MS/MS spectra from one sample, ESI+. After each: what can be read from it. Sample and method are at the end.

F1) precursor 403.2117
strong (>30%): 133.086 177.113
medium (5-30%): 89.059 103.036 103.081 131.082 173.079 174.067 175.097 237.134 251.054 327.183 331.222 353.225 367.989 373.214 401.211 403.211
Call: Best ion formula, uncertain: C23H31O6+. Retention time: 3.2 min.

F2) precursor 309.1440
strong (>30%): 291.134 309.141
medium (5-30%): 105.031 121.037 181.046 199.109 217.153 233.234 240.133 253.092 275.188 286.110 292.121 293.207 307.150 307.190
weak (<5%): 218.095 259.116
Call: Mass differences fit H2O to 291.134. Ranked ion formulas (unconfirmed): C15H21N2O5+ (39% of fragment height). The first would be C15H20N2O5 as [M+H]+. Assuming C15H21N2O5+: main product ions: 291.134 C15H19N2O4+, 199.109 C9H15N2O3+. Retention time: 3.2 min.

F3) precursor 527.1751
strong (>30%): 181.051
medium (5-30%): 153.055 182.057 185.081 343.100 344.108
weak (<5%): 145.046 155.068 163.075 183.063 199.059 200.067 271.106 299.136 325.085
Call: Ion formula C24H31O13+; adduct and structure open. Retention time: 3.2 min.

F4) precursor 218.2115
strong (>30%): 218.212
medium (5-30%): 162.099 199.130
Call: Ion formula C12H28NO2+; adduct and structure open. This scan alone may not settle the call. Retention time: 3.2 min.

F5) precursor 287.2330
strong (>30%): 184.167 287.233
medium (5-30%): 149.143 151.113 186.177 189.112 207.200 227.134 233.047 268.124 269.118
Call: Best ion formula, uncertain: C15H31N2O3+. This scan alone may not settle the call. Some main peaks are unassigned, so the spectrum may be mixed. Retention time: 3.2 min.

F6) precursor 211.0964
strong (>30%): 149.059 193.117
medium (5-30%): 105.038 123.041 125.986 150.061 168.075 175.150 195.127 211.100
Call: Ion formula C11H15O4+; adduct and structure open. This scan alone may not settle the call. Some main peaks are unassigned, so the spectrum may be mixed. Retention time: 3.3 min.

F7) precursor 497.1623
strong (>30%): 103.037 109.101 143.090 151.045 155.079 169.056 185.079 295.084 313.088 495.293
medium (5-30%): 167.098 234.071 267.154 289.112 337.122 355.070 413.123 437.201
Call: Best ion formula, uncertain: C23H29O12+. This scan alone may not settle the call. Retention time: 3.3 min.

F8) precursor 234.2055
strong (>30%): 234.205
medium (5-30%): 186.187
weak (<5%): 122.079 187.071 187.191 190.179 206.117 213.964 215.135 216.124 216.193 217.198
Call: C12H28NO3+; most likely C12H27NO3 as [M+H]+. No structure assigned. This scan alone may not settle the call. Retention time: 3.3 min.
Chance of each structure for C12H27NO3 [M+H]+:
  N,N-bis(2-hydroxyethyl)octan-1-amine oxide, CCCCCCCC[N+]([O-])(CCO)CCO (41%)
  other (59%)
Peaks:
  234.205 C12H28NO3+ (precursor)
  190.179 C10H24NO2+
  186.187 C11H24NO+

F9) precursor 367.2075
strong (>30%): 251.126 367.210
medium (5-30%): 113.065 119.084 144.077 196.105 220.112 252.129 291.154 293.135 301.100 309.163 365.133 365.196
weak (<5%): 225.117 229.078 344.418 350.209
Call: Best ion formula, uncertain: C18H32NaO6+. This scan alone may not settle the call. Retention time: 3.3 min.

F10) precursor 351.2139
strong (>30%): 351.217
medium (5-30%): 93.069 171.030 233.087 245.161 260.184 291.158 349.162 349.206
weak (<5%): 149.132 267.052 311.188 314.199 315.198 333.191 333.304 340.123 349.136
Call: Best ion formula, uncertain: C20H31O5+. This scan alone may not settle the call. Retention time: 3.4 min.

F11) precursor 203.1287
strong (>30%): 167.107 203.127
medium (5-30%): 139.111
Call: [M+H]+ of C10H18O4; a weak lead is Sebacic acid, O=C(O)CCCCCCCCC(=O)O or something close to it. This scan alone may not settle the call. Retention time: 3.5 min.
Chance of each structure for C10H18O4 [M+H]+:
  Sebacic acid, O=C(O)CCCCCCCCC(=O)O (26%)
  other (74%)
Peaks:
  203.127 C10H19O4+ (precursor)
  167.107 C10H15O2+
  139.111 C9H15O+

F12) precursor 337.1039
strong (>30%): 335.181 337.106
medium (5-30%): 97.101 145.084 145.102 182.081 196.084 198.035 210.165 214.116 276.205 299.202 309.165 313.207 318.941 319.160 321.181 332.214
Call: Best ion formula, uncertain: C18H18NaO5+. Another ion of the same compound would help confirm this. Retention time: 3.6 min.

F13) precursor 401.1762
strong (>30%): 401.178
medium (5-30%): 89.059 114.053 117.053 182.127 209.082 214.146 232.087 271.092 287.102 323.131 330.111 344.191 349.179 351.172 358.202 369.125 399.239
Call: Mass differences fit C6H6 to 323.131. Low-mass fragments fit 89.059 C4H9O2+. Retention time: 3.6 min.

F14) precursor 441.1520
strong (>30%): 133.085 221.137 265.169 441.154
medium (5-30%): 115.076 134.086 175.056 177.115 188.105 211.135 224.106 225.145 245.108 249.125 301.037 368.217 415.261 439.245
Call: Best ion formula, uncertain: C22H26NaO8+. This scan alone may not settle the call. Retention time: 3.6 min.

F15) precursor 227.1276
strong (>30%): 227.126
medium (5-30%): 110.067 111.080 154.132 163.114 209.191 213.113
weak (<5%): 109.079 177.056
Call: Ion formula C12H19O4+; adduct and structure open. This scan alone may not settle the call. Retention time: 3.7 min.

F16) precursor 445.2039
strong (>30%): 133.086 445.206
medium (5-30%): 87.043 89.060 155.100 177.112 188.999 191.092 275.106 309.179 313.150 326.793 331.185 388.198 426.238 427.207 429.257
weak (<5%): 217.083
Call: Low-mass fragments fit 89.060 C4H9O2+, 87.043 C4H7O2+. Retention time: 3.7 min.

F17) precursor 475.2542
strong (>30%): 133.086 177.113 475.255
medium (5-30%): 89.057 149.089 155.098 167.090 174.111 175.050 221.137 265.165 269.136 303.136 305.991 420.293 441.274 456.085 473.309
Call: Best ion formula, uncertain: C21H40NaO10+. Another ion of the same compound would help confirm this. Retention time: 3.7 min.

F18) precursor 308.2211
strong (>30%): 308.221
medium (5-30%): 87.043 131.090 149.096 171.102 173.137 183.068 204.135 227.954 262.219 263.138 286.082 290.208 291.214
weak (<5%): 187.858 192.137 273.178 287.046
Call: C18H30NO3+; most likely C18H29NO3 as [M+H]+. No structure assigned. Retention time: 3.8 min.

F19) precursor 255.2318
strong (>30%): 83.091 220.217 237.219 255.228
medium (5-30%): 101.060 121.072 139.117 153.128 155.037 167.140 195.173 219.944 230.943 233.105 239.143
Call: Ion formula C16H31O2+; adduct and structure open. Retention time: 3.8 min.

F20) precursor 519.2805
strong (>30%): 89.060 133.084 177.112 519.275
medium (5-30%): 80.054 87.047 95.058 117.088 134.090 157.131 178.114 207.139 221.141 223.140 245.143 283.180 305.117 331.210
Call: Ion formula C25H43O11+; adduct and structure open. This scan alone may not settle the call. Some main peaks are unassigned, so the spectrum may be mixed. Retention time: 3.8 min.

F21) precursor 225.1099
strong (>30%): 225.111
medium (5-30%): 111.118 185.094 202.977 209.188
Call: Best ion formula, uncertain: C10H18NaO4+. This scan alone may not settle the call. Retention time: 3.9 min.

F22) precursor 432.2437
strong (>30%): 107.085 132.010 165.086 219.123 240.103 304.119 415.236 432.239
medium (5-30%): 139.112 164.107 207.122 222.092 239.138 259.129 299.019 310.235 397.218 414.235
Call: Mass differences fit H2O to 414.235. Retention time: 3.9 min.

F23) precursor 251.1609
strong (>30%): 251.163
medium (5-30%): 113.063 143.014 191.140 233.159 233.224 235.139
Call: Best ion formula, uncertain: C13H24NaO3+. This scan alone may not settle the call. Retention time: 3.9 min.

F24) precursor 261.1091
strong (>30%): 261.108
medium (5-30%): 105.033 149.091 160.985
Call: Best ion formula, uncertain: C13H18NaO4+. Retention time: 4.0 min.
Peaks:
  261.108 C13H18NaO4+ (precursor)
  105.033 C7H5O+

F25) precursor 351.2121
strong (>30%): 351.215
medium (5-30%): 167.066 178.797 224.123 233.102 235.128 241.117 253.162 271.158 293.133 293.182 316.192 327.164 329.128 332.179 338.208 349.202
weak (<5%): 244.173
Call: Best ion formula, uncertain: C18H32NaO5+. Another ion of the same compound would help confirm this. Retention time: 4.0 min.

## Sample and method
Organism or sample type: Homo sapiens
Instrument: maXis
Preparation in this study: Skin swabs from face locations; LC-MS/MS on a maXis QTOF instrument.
Sample: time: day 14, 0 hours after use; material: facial skin swab; treatment: Colgate facial cleanser
Dataset: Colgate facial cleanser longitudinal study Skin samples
